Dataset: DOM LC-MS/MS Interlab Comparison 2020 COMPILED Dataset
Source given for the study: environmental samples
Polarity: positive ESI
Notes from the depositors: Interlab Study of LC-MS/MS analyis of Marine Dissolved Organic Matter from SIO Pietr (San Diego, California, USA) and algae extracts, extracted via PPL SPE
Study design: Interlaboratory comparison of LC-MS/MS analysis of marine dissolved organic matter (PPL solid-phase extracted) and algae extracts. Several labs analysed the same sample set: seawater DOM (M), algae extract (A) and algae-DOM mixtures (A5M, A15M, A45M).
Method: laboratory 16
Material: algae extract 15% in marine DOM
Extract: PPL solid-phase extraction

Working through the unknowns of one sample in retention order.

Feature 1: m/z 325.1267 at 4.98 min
	(59.0491,674) (C3H7O+)
	(83.0487,408) (C5H7O+)
	(89.0592,385) (C4H9O2+)
	(109.0643,414) (C7H9O+)
	(119.0849,389) (C9H11+)
	(133.1003,418) (C10H13+)
	(147.0796,443) (C10H11O+)
	(159.0794,431) (C11H11O+)
	(161.0953,421) (C11H13O+)
	(163.0740,414) (C10H11O2+)
	(173.0952,549) (C12H13O+)
	(175.0742,359) (C11H11O2+)
	(175.1110,388) (C12H15O+)
	(177.0898,528) (C11H13O2+)
	(187.0742,460) (C12H11O2+)
	(191.0690,428) (C11H11O3+)
	(191.1054,604) (C12H15O2+)
	(201.0898,710) (C13H13O2+)
	(205.0835,461)
	(215.1054,506) (C14H15O2+)
	(217.1212,396) (C14H17O2+)
	(219.0993,819)
	(229.0841,356)
	(233.0804,345) (C13H13O4+ (C3H8O3 lost))
	(233.1136,469)
	(243.0998,441) (C15H15O3+ (CH6O4 lost))
	(247.0923,536)
	(261.1114,671) (C15H17O4+ (CH2O2 + H2O lost))
	(265.1175,447)
	(275.0992,450)
	(279.1234,541)
	(289.1065,523) (C16H17O5+ (2 H2O lost))
	(293.1103,693)
	(293.1440,743)
	(307.1214,999)
	(307.1618,527)
Interpretation: Ion C16H21O7+, likely [M+H]+ of C16H20O7; structure open.

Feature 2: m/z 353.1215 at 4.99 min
	(119.0849,252) (C9H11+)
	(145.1009,264) (C11H13+)
	(159.0797,276) (C11H11O+)
	(173.0951,368) (C12H13O+)
	(175.0744,352) (C11H11O2+)
	(177.0903,293) (C11H13O2+)
	(185.0951,294) (C13H13O+)
	(187.0743,344) (C12H11O2+)
	(187.1106,279) (C13H15O+)
	(189.0895,342) (C12H13O2+)
	(201.0903,490) (C13H13O2+)
	(203.0686,256)
	(203.1053,303) (C13H15O2+)
	(205.0847,254) (C12H13O3+)
	(215.1040,360)
	(229.0841,449)
	(229.1201,265)
	(231.0992,286)
	(233.0784,310)
	(243.0989,280)
	(245.1151,278)
	(247.0927,360)
	(257.0795,289) (C15H13O4+ (C2H8O4 lost))
	(261.1122,292) (C15H17O4+ (C2H4O4 lost))
	(275.0927,413)
	(289.1068,458) (C16H17O5+ (CH2O2 + H2O lost))
	(289.1424,269)
	(293.1025,292) (C15H17O6+ (C2H4O2 lost))
	(307.1179,540) (C16H19O6+ (CH2O2 lost))
	(317.1014,294) (C17H17O6+ (2 H2O lost))
	(317.1384,246)
	(321.1053,571)
	(321.1422,628)
	(335.1136,672)
	(335.1558,593)
	(353.1229,999) (precursor)
Interpretation: Tentative composition C17H21O8+.

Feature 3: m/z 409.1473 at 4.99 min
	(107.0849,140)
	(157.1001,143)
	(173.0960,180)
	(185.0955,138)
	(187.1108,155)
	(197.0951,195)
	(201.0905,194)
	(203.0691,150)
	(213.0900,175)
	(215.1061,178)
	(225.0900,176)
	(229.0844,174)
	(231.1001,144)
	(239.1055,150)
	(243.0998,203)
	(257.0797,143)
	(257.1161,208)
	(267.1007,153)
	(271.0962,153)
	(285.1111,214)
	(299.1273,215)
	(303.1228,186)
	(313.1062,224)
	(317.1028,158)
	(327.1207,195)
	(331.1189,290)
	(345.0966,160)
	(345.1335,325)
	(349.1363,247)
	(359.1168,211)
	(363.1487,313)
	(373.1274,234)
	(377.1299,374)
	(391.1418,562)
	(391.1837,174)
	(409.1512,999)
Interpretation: Mass differences fit 2 H2O to 373.1274, C6H12O6 to 229.0844. By mass alone: 157.1001 C12H13+, 107.0849 C8H11+. No formula scored well. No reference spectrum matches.

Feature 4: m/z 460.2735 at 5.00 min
	(59.0491,226) (C3H7O+)
	(69.0332,17)
	(70.0651,25)
	(72.0805,16)
	(73.0644,12)
	(74.0960,21)
	(83.0487,18)
	(84.0441,17)
	(84.0804,12)
	(86.0959,44)
	(87.0436,45) (C4H7O2+)
	(89.0592,440) (C4H9O2+ (piece *CCOCCO))
	(97.0643,14)
	(102.0545,14)
	(107.0696,12)
	(109.0640,23)
	(111.0437,12)
	(116.0701,16)
	(117.0540,999) (C5H9O3+)
	(130.0856,21)
	(131.0698,23)
	(133.0853,262) (C6H13O3+ (piece *CCOCCOCCO))
	(136.0752,15)
	(161.0802,97) (C7H13O4+)
	(177.1116,77) (C8H17O4+ (piece *CCOCCOCCOCCO))
	(249.1314,16)
	(347.1099,14)
	(365.1219,19)
	(379.1364,19)
	(407.1313,16)
	(425.1410,21)
	(428.1393,18)
	(428.1846,18)
	(442.1473,35)
	(442.1978,20)
	(443.2439,40)
Interpretation: [M+NH4]+ of C19H38O11, probably COC(=O)COCCOCCOCCOCCOCCOCCOCCOCCO. Class: Carboxylic acids and derivatives.
Candidates for C19H38O11 [M+NH4]+, with the chance of each: COC(=O)COCCOCCOCCOCCOCCOCCOCCOCCO (0.71) | O=C(O)CCOCCOCCOCCOCCOCCOCCOCCOCCO (0.05) | none of these (0.24)

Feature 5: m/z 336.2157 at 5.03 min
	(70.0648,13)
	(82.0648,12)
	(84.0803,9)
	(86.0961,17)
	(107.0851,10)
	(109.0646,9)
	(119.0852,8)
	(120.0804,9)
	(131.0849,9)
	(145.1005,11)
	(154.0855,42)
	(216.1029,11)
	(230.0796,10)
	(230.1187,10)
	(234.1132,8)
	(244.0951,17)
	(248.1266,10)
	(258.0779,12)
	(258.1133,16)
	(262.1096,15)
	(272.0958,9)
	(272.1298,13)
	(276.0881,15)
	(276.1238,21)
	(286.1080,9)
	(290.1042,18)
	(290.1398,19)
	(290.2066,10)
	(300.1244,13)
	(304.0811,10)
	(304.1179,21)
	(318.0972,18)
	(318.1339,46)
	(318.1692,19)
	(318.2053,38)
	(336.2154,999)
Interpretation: Tentative composition C19H30NO4+.

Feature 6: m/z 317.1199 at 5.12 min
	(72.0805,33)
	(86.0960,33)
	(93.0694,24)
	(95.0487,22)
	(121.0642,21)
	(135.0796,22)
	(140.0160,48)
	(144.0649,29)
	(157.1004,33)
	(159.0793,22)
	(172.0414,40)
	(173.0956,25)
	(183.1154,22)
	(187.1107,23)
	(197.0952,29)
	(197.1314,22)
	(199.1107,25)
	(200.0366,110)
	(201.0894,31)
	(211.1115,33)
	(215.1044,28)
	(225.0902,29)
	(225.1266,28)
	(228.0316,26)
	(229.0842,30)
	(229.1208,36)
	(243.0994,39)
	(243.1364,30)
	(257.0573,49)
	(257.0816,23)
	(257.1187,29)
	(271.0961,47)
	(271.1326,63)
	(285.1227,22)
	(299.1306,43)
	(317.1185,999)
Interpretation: By mass alone: 157.1004 C12H13+, 144.0649 C6H10NO3+, 93.0694 C7H9+, 86.0960 C5H12N+, 72.0805 C4H10N+. Possible markers: 86.0960 (leucine or isoleucine immonium). No formula scored well. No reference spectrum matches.

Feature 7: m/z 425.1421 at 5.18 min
	(69.0332,249) (C4H5O+)
	(93.0693,254) (C7H9+)
	(175.0746,285) (C11H11O2+)
	(201.0899,250) (C13H13O2+)
	(213.0895,247) (C14H13O2+)
	(215.1052,364) (C14H15O2+)
	(217.0853,252) (C13H13O3+)
	(227.1051,359) (C15H15O2+)
	(231.1004,278) (C14H15O3+)
	(241.0838,316)
	(241.1222,278) (C16H17O2+)
	(243.0999,268) (C15H15O3+)
	(245.0796,253) (C14H13O4+)
	(255.0995,277)
	(269.1154,286) (C17H17O3+)
	(273.1109,300) (C16H17O4+)
	(283.0950,293) (C17H15O4+)
	(287.0912,248) (C16H15O5+)
	(287.1269,255) (C17H19O4+)
	(301.1059,443) (C17H17O5+)
	(315.1219,379) (C18H19O5+)
	(319.1172,283) (C17H19O6+)
	(329.1010,390) (C18H17O6+ (C2H8O4 lost))
	(333.1340,285) (C18H21O6+ (C2H4O4 lost))
	(343.1188,351)
	(347.1129,418) (C18H19O7+ (C2H6O3 lost))
	(361.1265,446) (C19H21O7+ (CH2O2 + H2O lost))
	(375.1070,375) (C19H19O8+ (CH6O2 lost))
	(379.1395,394) (C19H23O8+ (CH2O2 lost))
	(389.1141,336)
	(389.1592,249)
	(393.1206,369)
	(393.1713,294)
	(407.1309,700) (C20H23O9+ (H2O lost))
	(407.1779,392)
	(425.1419,999) (precursor)
Interpretation: Ion C20H25O10+, likely [M+H]+ of C20H24O10; structure open.

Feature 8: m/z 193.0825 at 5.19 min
	(55.0179,47) (C3H3O+)
	(59.0492,159) (C3H7O+)
	(81.0697,45) (C6H9+)
	(91.0538,105) (C7H7+)
	(93.0694,93) (C7H9+)
	(95.0486,50) (C6H7O+ (C3H7NaO2 lost))
	(95.0851,57) (C7H11+ (C2H3NaO3 lost))
	(100.0388,64)
	(105.0695,281) (C8H9+ (CH5NaO3 lost))
	(107.0851,80) (C8H11+ (CH3NaO3 lost))
	(109.0644,87) (C7H9O+ (C2H5NaO2 lost))
	(119.0485,109) (C8H7O+ (CH7NaO2 lost))
	(119.0850,240) (C9H11+ (H3NaO3 lost))
	(121.0642,67) (C8H9O+ (CH5NaO2 lost))
	(121.1005,68)
	(123.0798,109) (C8H11O+ (CH3NaO2 lost))
	(131.0849,39)
	(133.0642,252) (C9H9O+ (H5NaO2 lost))
	(133.1006,201)
	(135.0799,67) (C9H11O+ (H3NaO2 lost))
	(137.0593,83) (C8H9O2+ (CH5NaO lost))
	(137.0954,60)
	(147.0436,111)
	(147.0798,189)
	(147.1161,173)
	(148.0748,63)
	(149.0955,45)
	(151.0747,127) (C9H11O2+ (H3NaO lost))
	(151.1111,75)
	(161.0588,70)
	(165.0541,69)
	(165.0900,147)
	(175.0574,108)
	(175.0744,99)
	(175.1110,92)
	(193.0837,999) (precursor)
Interpretation: Ion C9H14NaO3+, likely [M+Na]+ of C9H14O3; structure open.

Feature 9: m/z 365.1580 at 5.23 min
	(157.1002,361) (C12H13+)
	(159.0797,390) (C11H11O+)
	(171.1155,393) (C13H15+)
	(173.0955,459) (C12H13O+)
	(185.0954,439) (C13H13O+)
	(189.0900,412) (C12H13O2+)
	(199.0742,382) (C13H11O2+)
	(199.1108,417) (C14H15O+)
	(201.0898,381) (C13H13O2+)
	(213.0899,595) (C14H13O2+)
	(215.1051,391) (C14H15O2+)
	(217.0836,446)
	(227.1054,467) (C15H15O2+)
	(231.0995,565)
	(241.0844,439)
	(241.1207,428) (C16H17O2+)
	(245.0792,360) (C14H13O4+)
	(245.1145,441)
	(259.0946,644) (C15H15O4+)
	(259.1310,392) (C16H19O3+)
	(273.1126,550) (C16H17O4+ (C3H8O3 lost))
	(287.0898,353) (C16H15O5+ (C3H10O2 lost))
	(287.1266,443) (C17H19O4+ (C2H6O3 lost))
	(291.1260,401)
	(301.1072,701) (C17H17O5+ (C2H8O2 lost))
	(301.1430,566) (C18H21O4+ (CH2O2 + H2O lost))
	(305.1059,468)
	(305.1420,377)
	(319.1177,847) (C17H19O6+ (C2H6O lost))
	(319.1566,397)
	(321.1784,433)
	(329.1382,505) (C19H21O5+ (2 H2O lost))
	(333.1030,477)
	(333.1422,999)
	(347.1125,826)
	(347.1522,866)
Interpretation: Ion C19H25O7+, likely [M+H]+ of C19H24O7; structure open.

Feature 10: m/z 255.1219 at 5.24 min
	(81.0694,225) (C6H9+)
	(83.0488,321) (C5H7O+)
	(85.0280,199) (C4H5O2+)
	(93.0695,231) (C7H9+)
	(107.0850,428) (C8H11+)
	(109.0643,485) (C7H9O+)
	(111.0435,339) (C6H7O2+)
	(121.0642,240) (C8H9O+)
	(121.1007,278) (C9H13+)
	(123.0799,521) (C8H11O+)
	(125.0591,270) (C7H9O2+)
	(127.0749,196) (C7H11O2+)
	(135.0798,416) (C9H11O+)
	(139.0748,312) (C8H11O2+)
	(139.1111,434) (C9H15O+)
	(149.0592,242) (C9H9O2+)
	(149.0955,574) (C10H13O+)
	(151.0746,352) (C9H11O2+)
	(153.0539,205) (C8H9O3+)
	(159.0798,343) (C11H11O+ (C2H8O4 lost))
	(163.0742,294) (C10H11O2+ (C3H8O3 lost))
	(163.1109,205) (C11H15O+ (C2H4O4 lost))
	(167.1058,279) (C10H15O2+ (C3H4O3 lost))
	(173.0954,331) (C12H13O+ (CH6O4 lost))
	(177.0540,240) (C10H9O3+ (C3H10O2 lost))
	(177.0901,811) (C11H13O2+ (C2H6O3 lost))
	(181.0850,319) (C10H13O3+ (C3H6O2 lost))
	(191.1058,999) (C12H15O2+ (CH2O2 + H2O lost))
	(195.0644,288) (C10H11O4+ (C3H8O lost))
	(195.1006,475) (C11H15O3+ (C2H4O2 lost))
	(201.0903,399) (C13H13O2+ (3 H2O lost))
	(209.1161,574) (C12H17O3+ (CH2O2 lost))
	(219.1005,724) (C13H15O3+ (2 H2O lost))
	(227.1056,205)
	(237.1103,725)
	(255.1209,547) (precursor)
Interpretation: Ion C13H19O5+, likely [M+H]+ of C13H18O5; structure open.

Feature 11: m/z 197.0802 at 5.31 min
	(55.0179,164) (C3H3O+)
	(67.0541,35)
	(79.0539,249) (C6H7+)
	(81.0695,101) (C6H9+)
	(83.0487,30)
	(85.0280,30)
	(91.0537,70) (C7H7+)
	(93.0694,156) (C7H9+)
	(95.0487,111) (C6H7O+)
	(95.0850,102) (C7H11+)
	(97.0643,44) (C6H9O+)
	(105.0694,160) (C8H9+ (C2H4O4 lost))
	(107.0487,158) (C7H7O+ (C3H6O3 lost))
	(107.0850,408) (C8H11+ (C2H2O4 lost))
	(109.0643,231) (C7H9O+ (C3H4O3 lost))
	(109.1007,70) (C8H13+ (C2O4 lost))
	(119.0487,32)
	(119.0851,75) (C9H11+ (CH2O4 lost))
	(121.0642,50) (C8H9O+ (C2H4O3 lost))
	(123.0436,59) (C7H7O2+ (C3H6O2 lost))
	(123.0798,404) (C8H11O+ (C2H2O3 lost))
	(123.1162,32)
	(133.0642,114) (C9H9O+ (CH2O2 + H2O lost))
	(133.1005,372)
	(135.1162,454)
	(137.0591,541) (C8H9O2+ (C2H4O2 lost))
	(137.0954,141)
	(151.0746,805) (C9H11O2+ (CH2O2 lost))
	(151.1108,98)
	(155.0696,43) (C8H11O3+ (C2H2O lost))
	(161.0953,287)
	(165.0539,94) (C9H9O3+ (CH4O lost))
	(169.0852,389) (C9H13O3+ (CO lost))
	(179.0704,137) (C10H11O3+ (H2O lost))
	(179.1057,999)
	(197.0797,88) (precursor)
Interpretation: Ion C10H13O4+, likely [M+H]+ of C10H12O4; structure open.

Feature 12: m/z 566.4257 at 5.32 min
	(64.0519,6)
	(69.0696,14)
	(96.0802,87) (C6H10N+)
	(113.1068,40) (C6H13N2+)
	(114.0908,355) (C6H12NO+)
	(115.0749,9)
	(132.1014,7)
	(208.1804,15)
	(209.1638,243) (C12H21N2O+)
	(210.1482,14)
	(226.1901,90) (C12H24N3O+)
	(227.1739,40) (C12H23N2O2+)
	(228.1582,127) (C12H22NO3+)
	(245.1857,7)
	(321.2629,27)
	(322.2472,200) (C18H32N3O2+)
	(339.2733,61) (C18H35N4O2+)
	(340.2571,20) (C18H34N3O3+)
	(341.2414,44)
	(434.3455,17)
	(435.3305,166) (C24H43N4O3+)
	(452.3568,24) (C24H46N5O3+)
	(453.3418,54) (C24H45N4O4+)
	(548.4146,407) (C30H54N5O4+ (H2O lost))
	(566.4246,999) (precursor)
Interpretation: Tentatively O=C1CCCCCNC(=O)CCCCCNC(=O)CCCCCNC(=O)CCCCCNC(=O)CCCCCN1 (C30H55N5O5, [M+H]+).
Candidates for C30H55N5O5 [M+H]+, with the chance of each: O=C1CCCCCNC(=O)CCCCCNC(=O)CCCCCNC(=O)CCCCCNC(=O)CCCCCN1 (0.58) | none of these (0.42)

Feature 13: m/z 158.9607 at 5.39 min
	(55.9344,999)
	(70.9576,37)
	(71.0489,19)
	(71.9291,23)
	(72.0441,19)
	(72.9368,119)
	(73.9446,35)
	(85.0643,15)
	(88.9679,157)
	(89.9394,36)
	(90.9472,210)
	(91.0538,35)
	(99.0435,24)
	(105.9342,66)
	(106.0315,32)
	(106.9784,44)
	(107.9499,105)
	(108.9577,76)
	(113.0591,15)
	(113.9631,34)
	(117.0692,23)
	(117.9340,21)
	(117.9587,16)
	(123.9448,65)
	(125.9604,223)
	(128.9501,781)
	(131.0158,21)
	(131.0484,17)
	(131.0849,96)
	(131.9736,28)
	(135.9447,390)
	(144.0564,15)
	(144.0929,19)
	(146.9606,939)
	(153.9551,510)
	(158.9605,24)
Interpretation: Likely inorganic or metal-containing ion.

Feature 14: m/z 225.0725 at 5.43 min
	(81.0696,63) (C6H9+)
	(83.0488,73) (C5H7O+)
	(91.0539,65) (C7H7+)
	(93.0695,78) (C7H9+)
	(95.0487,424) (C6H7O+)
	(95.0851,72) (C7H11+)
	(99.0436,62) (C5H7O2+)
	(105.0694,102) (C8H9+)
	(107.0486,948) (C7H7O+)
	(107.0851,99) (C8H11+)
	(109.0644,132) (C7H9O+)
	(109.1006,71)
	(111.0435,112) (C6H7O2+)
	(119.0850,185)
	(121.0643,61) (C8H9O+)
	(121.1005,58)
	(123.0798,152) (C8H11O+)
	(133.1005,122)
	(135.0796,57)
	(137.0592,101) (C8H9O2+ (CH5NaO3 lost))
	(137.0955,140)
	(147.0798,199)
	(149.0953,56)
	(151.0746,869) (C9H11O2+ (H3NaO3 lost))
	(151.1107,83)
	(161.0953,227)
	(165.0536,136) (C9H9O3+ (H5NaO2 lost))
	(165.0900,269)
	(167.0695,650) (C9H11O3+ (H3NaO2 lost))
	(179.0708,81)
	(179.1057,386)
	(189.0901,102)
	(193.0826,88)
	(197.0961,63)
	(207.1005,198)
	(225.0722,999) (precursor)
Interpretation: Tentative composition C9H14NaO5+. This ion alone may not settle the call.

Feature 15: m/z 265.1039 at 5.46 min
	(69.0697,29) (C5H9+)
	(91.0537,151) (C7H7+)
	(92.0571,88)
	(93.0694,33) (C7H9+)
	(95.0486,35) (C6H7O+)
	(105.0694,37) (C8H9+)
	(107.0850,39) (C8H11+)
	(119.0851,37) (C9H11+)
	(121.0640,35) (C8H9O+)
	(131.0848,46) (C10H11+)
	(133.1004,49) (C10H13+)
	(135.0799,39) (C9H11O+)
	(145.1004,47) (C11H13+)
	(149.0955,42) (C10H13O+)
	(159.0796,70) (C11H11O+)
	(159.1160,41)
	(161.0951,40) (C11H13O+)
	(163.0743,51) (C10H11O2+)
	(172.1323,40)
	(173.0952,48) (C12H13O+ (H5NaO4 lost))
	(173.1353,60)
	(175.1108,33)
	(177.0899,82) (C11H13O2+ (CH5NaO3 lost))
	(187.0742,44) (C12H11O2+ (H7NaO3 lost))
	(187.1114,36)
	(191.0683,48) (C9H12NaO3+ (C3H6O2 lost))
	(191.1056,51) (C12H15O2+ (H3NaO3 lost))
	(205.0828,73) (C10H14NaO3+ (C2H4O2 lost))
	(205.1187,32)
	(219.0996,90) (C11H16NaO3+ (CH2O2 lost))
	(219.1344,43)
	(229.0939,31)
	(233.1290,36)
	(247.1043,155)
	(247.1312,43)
	(265.1024,999) (precursor)
Interpretation: The ion is C12H18NaO5+. This ion alone may not settle the call.
